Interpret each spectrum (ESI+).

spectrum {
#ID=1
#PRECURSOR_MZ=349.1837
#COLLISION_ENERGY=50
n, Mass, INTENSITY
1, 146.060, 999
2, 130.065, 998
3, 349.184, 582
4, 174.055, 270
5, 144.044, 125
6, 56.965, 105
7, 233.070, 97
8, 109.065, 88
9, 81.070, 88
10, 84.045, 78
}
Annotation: Tentative composition C14H30NaO8+. Another ion of the same compound would help confirm this. Much of the strong signal is not assigned to this ion.

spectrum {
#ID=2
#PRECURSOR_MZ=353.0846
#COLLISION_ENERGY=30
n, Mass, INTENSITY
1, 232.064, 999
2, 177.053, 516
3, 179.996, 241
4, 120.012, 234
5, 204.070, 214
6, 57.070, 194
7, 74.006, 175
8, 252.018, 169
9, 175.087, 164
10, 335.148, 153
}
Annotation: Losses from the precursor: C6H8O6 to 177.053. By mass alone: 57.070 C4H9+.

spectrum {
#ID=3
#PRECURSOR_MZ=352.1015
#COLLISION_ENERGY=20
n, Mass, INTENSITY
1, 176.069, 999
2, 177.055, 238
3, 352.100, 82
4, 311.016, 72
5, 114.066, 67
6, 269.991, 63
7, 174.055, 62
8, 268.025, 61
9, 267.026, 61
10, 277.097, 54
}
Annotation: Ion C14H19NNaO8+, likely [M+Na]+ of C14H19NO8; structure open. A better scan would help confirm this.
Assigned peaks: 352.100: precursor | 177.055: C10H9O3+ (C4H10NNaO5 lost) | 176.069: C8H11NNaO2+ (C6H8O6 lost) | 174.055: C10H8NO2+ (C4H11NaO6 lost)

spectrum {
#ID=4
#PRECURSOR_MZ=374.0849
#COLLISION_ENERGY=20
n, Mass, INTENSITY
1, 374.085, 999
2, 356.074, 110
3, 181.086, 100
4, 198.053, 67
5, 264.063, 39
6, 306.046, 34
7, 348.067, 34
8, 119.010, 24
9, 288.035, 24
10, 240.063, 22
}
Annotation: Ion C16H17NNaO8+, likely [M+Na]+ of C16H17NO8; structure open. A better scan would help confirm this.
Assigned peaks: 374.085: precursor | 356.074: C16H15NNaO7+ (H2O lost) | 264.063: C14H11NNaO3+ (C2H6O5 lost) | 240.063: C12H11NNaO3+ (C4H6O5 lost) | 198.053: C10H9NNaO2+ (C6H8O6 lost) | 181.086: C10H13O3+ (C6H4NNaO5 lost) | 119.010: C5H4NaO2+

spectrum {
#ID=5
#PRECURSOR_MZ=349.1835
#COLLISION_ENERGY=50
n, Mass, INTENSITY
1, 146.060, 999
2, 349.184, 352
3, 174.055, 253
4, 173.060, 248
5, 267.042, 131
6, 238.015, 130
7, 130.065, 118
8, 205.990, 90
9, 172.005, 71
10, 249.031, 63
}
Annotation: The ion is C14H30NaO8+. Another ion of the same compound would help confirm this. Much of the strong signal is not assigned to this ion.

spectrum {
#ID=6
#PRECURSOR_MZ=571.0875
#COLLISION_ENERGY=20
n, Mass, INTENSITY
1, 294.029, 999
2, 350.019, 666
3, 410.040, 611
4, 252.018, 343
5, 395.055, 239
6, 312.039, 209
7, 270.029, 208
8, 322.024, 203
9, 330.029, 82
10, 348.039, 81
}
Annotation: Losses from the precursor: C6H8O6 to 395.055.

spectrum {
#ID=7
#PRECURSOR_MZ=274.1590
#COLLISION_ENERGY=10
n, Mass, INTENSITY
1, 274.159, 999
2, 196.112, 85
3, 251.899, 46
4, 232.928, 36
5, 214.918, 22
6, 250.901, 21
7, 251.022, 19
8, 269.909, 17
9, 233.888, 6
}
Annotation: Ion C20H20N+, likely [M+H]+ of C20H19N; structure open.

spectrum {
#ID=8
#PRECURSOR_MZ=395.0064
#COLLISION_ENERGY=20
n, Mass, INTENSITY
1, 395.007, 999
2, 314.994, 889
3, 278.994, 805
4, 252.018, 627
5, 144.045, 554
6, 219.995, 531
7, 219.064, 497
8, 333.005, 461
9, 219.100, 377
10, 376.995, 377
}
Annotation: Losses from the precursor: H2O to 376.995.

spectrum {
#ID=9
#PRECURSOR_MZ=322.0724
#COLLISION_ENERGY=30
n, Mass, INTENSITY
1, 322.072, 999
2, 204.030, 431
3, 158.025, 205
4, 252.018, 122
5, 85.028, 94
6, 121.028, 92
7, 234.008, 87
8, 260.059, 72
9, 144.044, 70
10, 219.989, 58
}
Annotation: By mass alone: 121.028 C7H5O2+, 85.028 C4H5O2+.

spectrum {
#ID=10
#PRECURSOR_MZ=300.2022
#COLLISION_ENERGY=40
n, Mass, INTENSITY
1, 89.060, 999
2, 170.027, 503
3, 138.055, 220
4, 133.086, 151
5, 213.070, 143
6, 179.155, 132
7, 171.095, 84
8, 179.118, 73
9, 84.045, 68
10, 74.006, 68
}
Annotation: The ion is C12H30NO7+. Likely class: Organooxygen compounds. A better scan would help confirm this.
Assigned peaks: 133.086: C6H13O3+ (C6H17NO4 lost) | 89.060: C4H9O2+

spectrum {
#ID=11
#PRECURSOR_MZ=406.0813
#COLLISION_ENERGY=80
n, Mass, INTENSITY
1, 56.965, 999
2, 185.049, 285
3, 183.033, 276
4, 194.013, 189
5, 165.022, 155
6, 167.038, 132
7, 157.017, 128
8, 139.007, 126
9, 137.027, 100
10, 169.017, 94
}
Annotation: Likely calcium adduct ion: CaC17H20NO8+. A better scan would help confirm this.

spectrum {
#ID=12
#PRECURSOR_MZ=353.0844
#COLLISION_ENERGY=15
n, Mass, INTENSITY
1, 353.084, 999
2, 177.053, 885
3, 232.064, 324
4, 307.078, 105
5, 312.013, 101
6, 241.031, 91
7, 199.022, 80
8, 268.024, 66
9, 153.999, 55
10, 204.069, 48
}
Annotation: Losses from the precursor: CH2O2 to 307.078, C6H8O6 to 177.053.

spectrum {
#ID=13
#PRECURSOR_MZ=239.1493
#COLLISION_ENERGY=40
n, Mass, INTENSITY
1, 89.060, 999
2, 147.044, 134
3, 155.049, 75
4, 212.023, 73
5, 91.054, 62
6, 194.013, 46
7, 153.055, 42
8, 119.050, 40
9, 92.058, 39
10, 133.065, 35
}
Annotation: [M+H]+ of C10H22O6; a weak lead is pentaethylene glycol, OCCOCCOCCOCCOCCO or something close to it.
Candidates for C10H22O6 [M+H]+, with the chance of each: pentaethylene glycol, OCCOCCOCCOCCOCCO 0.43 | none of these 0.57
Assigned peaks: 119.050: C8H7O+ (C2H16O5 lost) | 91.054: C7H7+ (C3H16O6 lost) | 89.060: C4H9O2+ (C6H14O4 lost)

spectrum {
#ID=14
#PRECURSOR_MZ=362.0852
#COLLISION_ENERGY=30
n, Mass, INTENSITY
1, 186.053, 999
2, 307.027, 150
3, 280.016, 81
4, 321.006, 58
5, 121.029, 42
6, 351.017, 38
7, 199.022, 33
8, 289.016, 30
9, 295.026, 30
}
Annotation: Ion C15H17NNaO8+, likely [M+Na]+ of C15H17NO8; structure open. Likely class: Organooxygen compounds. A better scan would help confirm this.
Assigned peaks: 186.053: C9H9NNaO2+ (C6H8O6 lost) | 121.029: C7H5O2+

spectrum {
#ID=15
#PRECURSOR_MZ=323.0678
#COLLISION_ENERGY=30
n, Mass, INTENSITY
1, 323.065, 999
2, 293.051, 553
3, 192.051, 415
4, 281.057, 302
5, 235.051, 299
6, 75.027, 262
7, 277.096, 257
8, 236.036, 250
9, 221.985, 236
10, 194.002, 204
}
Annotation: Losses from the precursor: C2H2O to 281.057.

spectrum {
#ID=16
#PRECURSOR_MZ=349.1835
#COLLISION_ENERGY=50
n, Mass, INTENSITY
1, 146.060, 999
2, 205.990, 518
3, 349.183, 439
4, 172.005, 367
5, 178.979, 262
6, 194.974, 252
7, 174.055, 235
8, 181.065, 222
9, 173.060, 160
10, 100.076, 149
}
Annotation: The ion is C14H30NaO8+. Another ion of the same compound would help confirm this. Much of the strong signal is not assigned to this ion.

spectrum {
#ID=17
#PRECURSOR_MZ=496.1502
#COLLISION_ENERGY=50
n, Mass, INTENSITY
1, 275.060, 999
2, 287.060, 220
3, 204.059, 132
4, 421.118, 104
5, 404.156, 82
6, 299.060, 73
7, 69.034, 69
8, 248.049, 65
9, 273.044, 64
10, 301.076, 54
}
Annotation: Tentative composition C20H26N5O8S+.
Assigned peaks: 421.118: C18H21N4O6S+ (C2H5NO2 lost) | 404.156: C18H22N5O6+ (C2H4O2S lost) | 273.044: C12H9N4O2S+ | 248.049: C11H10N3O2S+ | 204.059: C10H10N3S+ | 69.034: C4H5O+

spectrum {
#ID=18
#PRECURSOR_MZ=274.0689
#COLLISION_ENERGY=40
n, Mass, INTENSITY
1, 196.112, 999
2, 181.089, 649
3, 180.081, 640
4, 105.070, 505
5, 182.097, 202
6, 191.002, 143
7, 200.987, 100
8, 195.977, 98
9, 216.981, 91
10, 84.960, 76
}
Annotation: Tentative composition C12H13NNaO5+. Another ion of the same compound would help confirm this. Much of the strong signal is not assigned to this ion.

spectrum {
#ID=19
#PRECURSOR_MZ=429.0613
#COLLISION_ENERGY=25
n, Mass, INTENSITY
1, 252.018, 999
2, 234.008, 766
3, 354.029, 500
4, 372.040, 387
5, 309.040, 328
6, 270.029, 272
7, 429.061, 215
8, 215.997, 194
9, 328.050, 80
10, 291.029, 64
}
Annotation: Losses from the precursor: C2H5NO2 to 354.029.

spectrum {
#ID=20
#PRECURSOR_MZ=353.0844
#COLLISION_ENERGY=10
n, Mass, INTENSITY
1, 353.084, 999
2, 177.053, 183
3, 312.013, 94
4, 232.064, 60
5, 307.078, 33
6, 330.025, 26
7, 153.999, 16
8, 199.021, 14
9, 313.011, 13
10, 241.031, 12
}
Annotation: Losses from the precursor: CH2O2 to 307.078, C6H8O6 to 177.053.

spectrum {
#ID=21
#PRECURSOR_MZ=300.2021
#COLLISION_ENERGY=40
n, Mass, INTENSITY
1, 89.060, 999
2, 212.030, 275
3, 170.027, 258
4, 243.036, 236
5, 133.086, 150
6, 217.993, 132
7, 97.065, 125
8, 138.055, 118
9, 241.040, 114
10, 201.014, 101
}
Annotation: [M+NH4]+ of C12H26O7, probably Hexaethylene glycol, OCCOCCOCCOCCOCCOCCO. Likely class: Organooxygen compounds. A better scan would help confirm this.
Candidates for C12H26O7 [M+NH4]+, with the chance of each: Hexaethylene glycol, OCCOCCOCCOCCOCCOCCO 0.83 | none of these 0.17
Assigned peaks: 133.086: C6H13O3+ (piece *CCOCCOCCO) | 97.065: C6H9O+ | 89.060: C4H9O2+ (piece *CCOCCO)

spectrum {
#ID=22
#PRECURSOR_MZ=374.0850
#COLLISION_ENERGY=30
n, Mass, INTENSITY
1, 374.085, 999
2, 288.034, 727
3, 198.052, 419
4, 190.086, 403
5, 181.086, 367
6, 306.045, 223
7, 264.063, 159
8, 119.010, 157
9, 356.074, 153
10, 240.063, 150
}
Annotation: Ion C16H17NNaO8+, likely [M+Na]+ of C16H17NO8; structure open. A better scan would help confirm this.
Assigned peaks: 374.085: precursor | 356.074: C16H15NNaO7+ (H2O lost) | 264.063: C14H11NNaO3+ (C2H6O5 lost) | 240.063: C12H11NNaO3+ (C4H6O5 lost) | 198.052: C10H9NNaO2+ (C6H8O6 lost) | 190.086: C11H12NO2+ (C5H5NaO6 lost) | 181.086: C10H13O3+ (C6H4NNaO5 lost) | 119.010: C5H4NaO2+

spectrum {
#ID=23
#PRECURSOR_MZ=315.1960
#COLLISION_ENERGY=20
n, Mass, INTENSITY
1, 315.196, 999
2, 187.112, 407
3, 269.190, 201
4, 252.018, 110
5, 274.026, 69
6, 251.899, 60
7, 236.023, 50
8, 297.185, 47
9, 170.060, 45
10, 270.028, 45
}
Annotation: [M+H]+ of C20H26O3; probably CC(C)c1ccc2c(c1)C(=O)CC1C(C)(C(=O)O)CCCC21C or a near isomer. Likely class: Prenol lipids.
Candidates for C20H26O3 [M+H]+, with the chance of each: CC(C)c1ccc2c(c1)C(=O)CC1C(C)(C(=O)O)CCCC21C 0.43 | CC(C)c1ccc2c(c1)C(=O)CC1C(C)(OC=O)CCCC21C 0.06 | none of these 0.51
Assigned peaks: 315.196: precursor | 297.185: C20H25O2+ (H2O lost) | 269.190: C19H25O+ (CH2O2 lost) | 187.112: C13H15O+ (C7H12O2 lost)

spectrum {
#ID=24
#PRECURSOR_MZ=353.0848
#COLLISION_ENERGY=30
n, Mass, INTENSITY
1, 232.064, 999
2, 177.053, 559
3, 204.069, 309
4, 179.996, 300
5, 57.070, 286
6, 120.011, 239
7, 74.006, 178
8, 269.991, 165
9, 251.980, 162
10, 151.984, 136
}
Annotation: Losses from the precursor: C6H8O6 to 177.053. By mass alone: 57.070 C4H9+.

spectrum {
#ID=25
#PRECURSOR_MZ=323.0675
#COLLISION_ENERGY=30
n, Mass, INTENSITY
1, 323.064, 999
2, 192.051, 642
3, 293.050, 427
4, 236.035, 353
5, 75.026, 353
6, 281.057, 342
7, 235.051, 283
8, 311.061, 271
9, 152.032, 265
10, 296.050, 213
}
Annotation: Losses from the precursor: C2H2O to 281.057.

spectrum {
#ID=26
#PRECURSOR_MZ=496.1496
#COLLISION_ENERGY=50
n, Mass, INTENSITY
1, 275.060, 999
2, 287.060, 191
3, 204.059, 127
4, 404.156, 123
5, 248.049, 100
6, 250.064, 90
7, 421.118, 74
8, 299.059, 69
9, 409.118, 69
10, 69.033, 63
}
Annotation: Tentative composition C20H26N5O8S+.
Assigned peaks: 421.118: C18H21N4O6S+ (C2H5NO2 lost) | 409.118: C17H21N4O6S+ (C3H5NO2 lost) | 299.059: C13H15O6S+ (C7H11N5O2 lost) | 250.064: C11H12N3O2S+ | 248.049: C11H10N3O2S+ | 204.059: C10H10N3S+ | 69.033: C4H5O+

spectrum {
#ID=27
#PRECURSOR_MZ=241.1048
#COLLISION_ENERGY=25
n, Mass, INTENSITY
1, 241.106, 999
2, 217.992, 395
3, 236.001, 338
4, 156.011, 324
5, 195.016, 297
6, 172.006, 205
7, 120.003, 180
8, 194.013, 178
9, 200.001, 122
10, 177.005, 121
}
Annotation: No annotation.

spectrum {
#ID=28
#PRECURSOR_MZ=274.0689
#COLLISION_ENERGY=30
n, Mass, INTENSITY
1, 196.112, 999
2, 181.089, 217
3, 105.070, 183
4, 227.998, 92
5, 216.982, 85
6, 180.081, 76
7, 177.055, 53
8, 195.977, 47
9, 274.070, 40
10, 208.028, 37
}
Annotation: Tentative composition C12H13NNaO5+. Another ion of the same compound would help confirm this. Much of the strong signal is not assigned to this ion.

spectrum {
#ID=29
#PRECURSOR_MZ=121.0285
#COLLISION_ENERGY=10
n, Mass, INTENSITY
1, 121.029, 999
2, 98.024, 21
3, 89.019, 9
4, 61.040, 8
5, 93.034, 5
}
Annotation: The ion is C7H5O2+. Possibly formed in the source.

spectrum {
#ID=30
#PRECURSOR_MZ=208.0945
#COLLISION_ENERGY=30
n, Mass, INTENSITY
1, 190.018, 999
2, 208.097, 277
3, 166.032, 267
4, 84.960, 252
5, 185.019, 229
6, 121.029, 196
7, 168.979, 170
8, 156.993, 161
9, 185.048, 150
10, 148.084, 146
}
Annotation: No annotation.

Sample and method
Study organism: Homo sapiens
Project: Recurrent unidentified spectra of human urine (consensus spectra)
